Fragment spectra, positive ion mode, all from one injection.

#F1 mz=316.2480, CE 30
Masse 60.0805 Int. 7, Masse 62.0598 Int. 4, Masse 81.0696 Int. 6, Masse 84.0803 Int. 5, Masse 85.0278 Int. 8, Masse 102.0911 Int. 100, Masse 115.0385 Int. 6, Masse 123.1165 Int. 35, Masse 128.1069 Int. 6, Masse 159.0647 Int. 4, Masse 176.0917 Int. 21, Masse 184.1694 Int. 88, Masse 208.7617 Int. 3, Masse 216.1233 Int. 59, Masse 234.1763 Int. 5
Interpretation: Best ion formula, uncertain: C17H34NO4+. Estimated probability 0.55. The spectrum may be mixed. tR 0.9 min.

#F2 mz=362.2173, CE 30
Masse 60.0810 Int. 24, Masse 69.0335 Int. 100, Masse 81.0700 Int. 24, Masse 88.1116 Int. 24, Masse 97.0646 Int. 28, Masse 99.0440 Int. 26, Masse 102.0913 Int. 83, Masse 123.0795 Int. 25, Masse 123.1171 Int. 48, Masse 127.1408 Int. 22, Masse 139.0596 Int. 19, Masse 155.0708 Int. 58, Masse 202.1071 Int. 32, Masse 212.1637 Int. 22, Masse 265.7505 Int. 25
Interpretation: Best ion formula, uncertain: C17H32NO7+. Estimated probability 0.69. The spectrum may be mixed. tR 0.9 min.

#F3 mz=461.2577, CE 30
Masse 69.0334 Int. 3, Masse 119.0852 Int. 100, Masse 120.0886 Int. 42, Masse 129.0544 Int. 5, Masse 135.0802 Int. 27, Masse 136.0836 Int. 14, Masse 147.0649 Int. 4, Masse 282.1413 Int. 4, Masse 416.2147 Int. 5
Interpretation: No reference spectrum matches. Formula: undetermined. Small ions: 135.0802 C9H11O+, 129.0544 C6H9O3+, 119.0852 C9H11+. The spectrum may be mixed. tR 0.9 min.

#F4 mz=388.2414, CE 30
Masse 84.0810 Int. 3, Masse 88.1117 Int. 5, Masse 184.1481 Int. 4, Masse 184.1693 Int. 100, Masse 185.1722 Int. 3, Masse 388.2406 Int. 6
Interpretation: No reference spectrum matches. Formula candidates: C22H34N3OS+ (score 0.44, explains 51%). Small ions: 88.1117 C5H14N+. tR 0.9 min.

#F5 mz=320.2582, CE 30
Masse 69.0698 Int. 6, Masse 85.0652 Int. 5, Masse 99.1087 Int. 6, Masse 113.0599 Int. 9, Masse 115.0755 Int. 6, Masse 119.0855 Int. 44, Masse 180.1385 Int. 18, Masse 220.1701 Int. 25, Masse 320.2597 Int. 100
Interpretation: Likely formula C20H33NO2 ([M+H]+, ion C20H34NO2+). Estimated probability 0.71. tR 0.9 min.

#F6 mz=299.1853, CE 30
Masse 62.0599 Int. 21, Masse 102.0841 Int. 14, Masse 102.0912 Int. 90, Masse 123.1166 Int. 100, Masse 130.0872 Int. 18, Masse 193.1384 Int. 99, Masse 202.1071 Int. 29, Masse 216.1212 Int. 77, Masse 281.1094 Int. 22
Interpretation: The ion is C16H27O5+. This ion alone may not settle the call. Some main peaks are unassigned, so the spectrum may be mixed. The spectrum may be mixed. tR 0.9 min.

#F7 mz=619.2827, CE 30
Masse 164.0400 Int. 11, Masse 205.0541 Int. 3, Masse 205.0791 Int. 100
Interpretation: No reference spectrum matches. Formula: undetermined. tR 0.9 min.

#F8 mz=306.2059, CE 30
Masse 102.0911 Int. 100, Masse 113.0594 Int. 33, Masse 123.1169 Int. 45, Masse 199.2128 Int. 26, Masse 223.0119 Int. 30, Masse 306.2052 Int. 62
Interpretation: Best ion formula, uncertain: C18H28NO3+. Estimated probability 0.89. The spectrum may be mixed. tR 0.9 min.

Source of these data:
Source: Caenorhabditis elegans
MS platform: Thermo Orbitrap ID-X Tribrid
Study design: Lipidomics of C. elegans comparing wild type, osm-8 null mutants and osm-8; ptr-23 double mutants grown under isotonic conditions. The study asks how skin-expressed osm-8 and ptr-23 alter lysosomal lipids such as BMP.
Time: day 1 adult
Material: whole worms (day 1 adults)
Method: positive mode lipidomics, C18
Genotype: wild type
Medium: NGM plates with OP50, 51 mM NaCl
Project: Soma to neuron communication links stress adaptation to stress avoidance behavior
